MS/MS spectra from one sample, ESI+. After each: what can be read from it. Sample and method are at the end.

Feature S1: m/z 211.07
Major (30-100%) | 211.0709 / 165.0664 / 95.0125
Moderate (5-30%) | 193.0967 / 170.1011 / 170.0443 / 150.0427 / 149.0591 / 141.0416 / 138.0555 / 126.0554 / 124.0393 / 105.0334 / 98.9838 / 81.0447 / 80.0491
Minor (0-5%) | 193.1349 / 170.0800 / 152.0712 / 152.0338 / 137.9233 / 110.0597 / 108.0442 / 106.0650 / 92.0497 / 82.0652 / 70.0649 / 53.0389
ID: Small ions: 126.0554 C6H8NO2+, 124.0393 C6H6NO2+, 95.0125 C5H3O2+, 81.0447 C4H5N2+, 80.0491 C5H6N+. No formula scored well. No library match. tR 6.0 min.

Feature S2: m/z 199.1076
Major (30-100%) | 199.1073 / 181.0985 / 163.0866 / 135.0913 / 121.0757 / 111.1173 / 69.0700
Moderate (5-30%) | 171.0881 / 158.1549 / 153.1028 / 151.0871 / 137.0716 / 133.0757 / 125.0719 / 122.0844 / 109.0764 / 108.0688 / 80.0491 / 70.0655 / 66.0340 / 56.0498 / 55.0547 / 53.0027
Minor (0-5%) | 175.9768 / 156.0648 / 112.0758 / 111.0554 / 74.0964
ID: Small ions: 135.0913 C8H11N2+, 133.0757 C8H9N2+, 121.0757 C7H9N2+, 70.0655 C4H8N+, 69.0700 C5H9+. No formula scored well. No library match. tR 6.1 min.

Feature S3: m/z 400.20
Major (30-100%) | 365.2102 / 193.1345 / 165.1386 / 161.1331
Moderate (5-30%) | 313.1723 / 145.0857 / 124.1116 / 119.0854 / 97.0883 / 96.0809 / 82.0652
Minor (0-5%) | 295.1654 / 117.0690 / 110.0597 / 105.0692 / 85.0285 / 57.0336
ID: Small ions: 165.1386 C10H17N2+, 145.0857 C7H13O3+, 119.0854 C9H11+, 96.0809 C6H10N+, 82.0652 C5H8N+. No formula scored well. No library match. tR 6.5 min.

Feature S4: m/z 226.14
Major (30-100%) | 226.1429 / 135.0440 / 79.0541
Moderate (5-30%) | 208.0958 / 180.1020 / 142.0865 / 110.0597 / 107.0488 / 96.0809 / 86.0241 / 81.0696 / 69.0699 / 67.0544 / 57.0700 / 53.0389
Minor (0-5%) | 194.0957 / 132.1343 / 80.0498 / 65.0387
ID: Small ions: 69.0699 C5H9+, 57.0700 C4H9+. No formula scored well. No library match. tR 7.1 min.

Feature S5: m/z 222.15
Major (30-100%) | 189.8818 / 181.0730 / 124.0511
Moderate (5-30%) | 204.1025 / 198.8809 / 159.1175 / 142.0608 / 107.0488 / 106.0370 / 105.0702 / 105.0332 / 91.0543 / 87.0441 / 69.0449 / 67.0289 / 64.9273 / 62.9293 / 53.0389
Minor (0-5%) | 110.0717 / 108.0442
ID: Small ions: 107.0488 C7H7O+, 105.0332 C7H5O+, 91.0543 C7H7+, 87.0441 C4H7O2+, 53.0389 C4H5+. No formula scored well. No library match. tR 7.1 min.

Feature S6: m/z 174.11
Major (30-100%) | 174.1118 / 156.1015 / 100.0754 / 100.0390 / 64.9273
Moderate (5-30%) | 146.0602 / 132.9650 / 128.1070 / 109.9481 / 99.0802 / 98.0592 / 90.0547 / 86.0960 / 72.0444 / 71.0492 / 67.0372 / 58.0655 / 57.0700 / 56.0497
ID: Small ions: 100.0754 C5H10NO+, 100.0390 C4H6NO2+. No formula scored well. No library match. tR 7.1 min.

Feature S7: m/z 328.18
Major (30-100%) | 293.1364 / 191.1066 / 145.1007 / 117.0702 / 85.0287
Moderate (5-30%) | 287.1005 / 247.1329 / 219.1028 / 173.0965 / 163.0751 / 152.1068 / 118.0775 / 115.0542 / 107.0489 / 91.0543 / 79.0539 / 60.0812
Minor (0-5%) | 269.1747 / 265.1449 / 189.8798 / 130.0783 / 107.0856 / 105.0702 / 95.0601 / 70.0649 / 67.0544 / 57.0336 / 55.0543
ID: Small ions: 145.1007 C11H13+, 117.0702 C9H9+, 115.0542 C9H7+, 91.0543 C7H7+, 85.0287 C4H5O2+. No formula scored well. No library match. tR 7.2 min.

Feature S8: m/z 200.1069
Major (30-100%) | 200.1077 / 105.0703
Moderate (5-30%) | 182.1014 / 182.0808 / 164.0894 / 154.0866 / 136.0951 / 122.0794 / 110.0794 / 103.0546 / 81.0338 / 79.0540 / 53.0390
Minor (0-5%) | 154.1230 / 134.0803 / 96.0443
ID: Small ions: 105.0703 C8H9+, 103.0546 C8H7+, 81.0338 C5H5O+, 79.0540 C6H7+, 53.0390 C4H5+. No formula scored well. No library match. tR 7.2 min.

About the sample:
Sample origin: Homo sapiens
Mass spectrometer: Q Exactive
Method: pHILIC, Q Exactive, positive mode MS/MS
Material: urine
Smoking: Smoker
Extract: chloroform/methanol/water (1:3:1)
Clinical group: resistant hypertension patients
Study: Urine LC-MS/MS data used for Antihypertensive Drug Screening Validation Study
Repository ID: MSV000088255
